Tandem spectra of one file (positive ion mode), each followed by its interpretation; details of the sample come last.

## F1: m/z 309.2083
>50%: 113.0598 [C6H9O2+]; 235.1694 [C15H23O2+]; 291.1942 [C18H27O3+] | 15-50%: 119.0861 [C9H11+]; 133.1031; 135.0806 [C9H11O+]; 195.1348; 217.1575 [C15H21O+]; 236.1727; 273.1814 | <15%: 120.0890; 131.0852 [C10H11+]; 181.1203 [C11H17O2+]; 193.1189; 220.1496; 231.1681; 263.1996 [C17H27O2+]; 274.1876
Which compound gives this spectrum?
Ion formula probably C18H29O4+. (p = 0.60). It comes off at 203 s.

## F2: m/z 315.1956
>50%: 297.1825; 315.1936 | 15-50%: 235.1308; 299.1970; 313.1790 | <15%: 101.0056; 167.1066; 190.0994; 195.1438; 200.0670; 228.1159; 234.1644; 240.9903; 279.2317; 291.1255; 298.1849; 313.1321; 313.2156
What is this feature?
Ion formula probably C20H27O3+. It comes off at 250 s.

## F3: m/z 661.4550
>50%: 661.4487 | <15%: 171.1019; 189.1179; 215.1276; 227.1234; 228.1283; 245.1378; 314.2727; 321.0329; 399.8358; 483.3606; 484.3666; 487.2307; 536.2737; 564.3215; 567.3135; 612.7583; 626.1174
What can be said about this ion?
Ion formula probably C35H65O11+. This ion alone may not settle the call. It comes off at 365 s.

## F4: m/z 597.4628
>50%: 415.2495 [C18H39O10+]; 595.3867 | 15-50%: 133.0856 [C6H13O3+]; 177.1129 [C8H17O4+]; 178.1144; 221.1391 [C10H21O5+]; 227.2341; 265.1629 [C12H25O6+]; 283.1792; 315.2889 [C19H39O3+]; 371.2321; 553.4316 [C29H61O9+] | <15%: 183.2110 [C13H27+]; 205.0893; 269.2717; 340.2150; 353.2242; 477.1015
What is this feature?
Ion formula probably C31H65O10+. The call may need more than this one scan. (p = 0.52). It comes off at 389 s.
Candidates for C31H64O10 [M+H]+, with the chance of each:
- 0.07 CCCCOC(C)COC(C)COC(C)COC(C)COC(C)COC(C)COC(C)COC(C)COC(C)CO
- 0.07 CCCCOCC(C)OCC(C)OCC(C)OCC(C)OCC(C)OCC(C)OCC(C)OCC(C)OCC(C)O
- 0.86 something else

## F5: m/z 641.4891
>50%: 641.4833 [C33H69O11+ precursor] | 15-50%: 133.0853 [C6H13O3+]; 177.1123 [C8H17O4+]; 183.2076; 221.1379 [C10H21O5+]; 227.2378 [C15H31O+]; 265.1619 [C12H25O6+]; 315.2903 [C19H39O3+]; 459.2823 [C20H43O11+]; 575.4099 [C31H59O9+]; 576.4174; 639.4102 | <15%: 134.0864; 161.1212; 353.2230; 397.2442 [C18H37O9+]; 415.2552 [C18H39O10+]; 592.3705
Best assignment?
Ion formula probably C33H69O11+. (p = 0.58). It comes off at 389 s.
Candidates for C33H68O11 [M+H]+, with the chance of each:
- 0.19 C13-Alcohol-10-ethoxylate, CCCCCCCCCCCCCOCCOCCOCCOCCOCCOCCOCCOCCOCCOCCO
- 0.81 something else

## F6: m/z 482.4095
>50%: 465.3792 [C25H53O7+] | 15-50%: 283.1756 [C12H27O7+]; 466.3807; 482.4052 [C25H56NO7+ precursor] | <15%: 133.0862; 177.1116; 181.1975; 221.1405; 227.2370 [C15H31O+]; 265.1613; 271.2599; 272.2683; 284.1790; 285.1831; 315.2877; 377.3303; 421.3411; 467.3845
Which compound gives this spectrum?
Ion C25H56NO7+, likely [M+NH4]+ of C25H52O7; structure open. Likely class: Organooxygen compounds. (p = 0.86). It comes off at 415 s.
Candidates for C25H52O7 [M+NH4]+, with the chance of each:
- 0.33 CCCCCCCCCCCCCOCCOCCOCCOCCOCCOCCO
- 0.15 CC(C)CCCCCCCCCCOCCOCCOCCOCCOCCOCCO
- 0.52 something else

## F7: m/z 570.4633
>50%: 553.4319 [C29H61O9+]; 570.4588 | 15-50%: 371.2277 [C16H35O9+]; 554.4347 | <15%: 133.0860 [C6H13O3+]; 177.1123 [C8H17O4+]; 183.2096; 221.1399 [C10H21O5+]; 265.1652; 266.1701; 271.2635 [C17H35O2+]; 315.2872; 327.2045; 353.2103; 372.2319; 421.3524; 465.3741; 555.4384
Which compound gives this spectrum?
Ion formula probably C29H64NO9+. (p = 0.62). It comes off at 427 s.
Candidates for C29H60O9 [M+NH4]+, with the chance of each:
- 0.28 CCCCCCCCCCCCCOCCOCCOCCOCCOCCOCCOCCOCCO
- 0.04 CC(C)CCCCCCCCCCOCCOCCOCCOCCOCCOCCOCCOCCO
- 0.68 something else

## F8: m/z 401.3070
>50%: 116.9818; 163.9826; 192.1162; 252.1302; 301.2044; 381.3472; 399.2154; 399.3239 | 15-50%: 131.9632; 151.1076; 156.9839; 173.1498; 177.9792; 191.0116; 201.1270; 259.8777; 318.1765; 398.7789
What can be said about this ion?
Ion formula probably C26H41O3+. This ion alone may not settle the call. It comes off at 523 s.

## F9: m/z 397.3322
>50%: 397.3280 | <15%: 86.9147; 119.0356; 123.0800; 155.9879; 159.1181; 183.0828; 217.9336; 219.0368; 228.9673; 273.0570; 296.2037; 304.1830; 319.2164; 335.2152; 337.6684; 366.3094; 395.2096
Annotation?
Ion formula probably C24H45O4+. This ion alone may not settle the call. It comes off at 541 s.

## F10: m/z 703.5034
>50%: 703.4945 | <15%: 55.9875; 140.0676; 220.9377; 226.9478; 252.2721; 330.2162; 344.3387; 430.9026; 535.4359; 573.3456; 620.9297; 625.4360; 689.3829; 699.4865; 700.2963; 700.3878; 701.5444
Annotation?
Ion formula probably C36H72NaO11+. This ion alone may not settle the call. It comes off at 573 s.

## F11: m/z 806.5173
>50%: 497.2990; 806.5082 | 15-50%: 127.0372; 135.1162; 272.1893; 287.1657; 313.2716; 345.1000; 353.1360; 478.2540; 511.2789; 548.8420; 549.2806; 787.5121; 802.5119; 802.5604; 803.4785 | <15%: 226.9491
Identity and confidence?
Ion formula probably C43H74NaO12+. What was isolated is the M+1 isotope of that ion. (p = 0.55). It comes off at 578 s.

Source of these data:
Source: Cyanobacteria
Instrument: maXis
Study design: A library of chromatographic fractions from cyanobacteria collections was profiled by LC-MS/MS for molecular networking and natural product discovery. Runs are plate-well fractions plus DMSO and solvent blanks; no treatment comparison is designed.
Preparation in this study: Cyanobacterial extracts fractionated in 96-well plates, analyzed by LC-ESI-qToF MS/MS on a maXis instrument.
Method: LC-ESI-qToF MS/MS, maXis
Title: Cyanobacteria
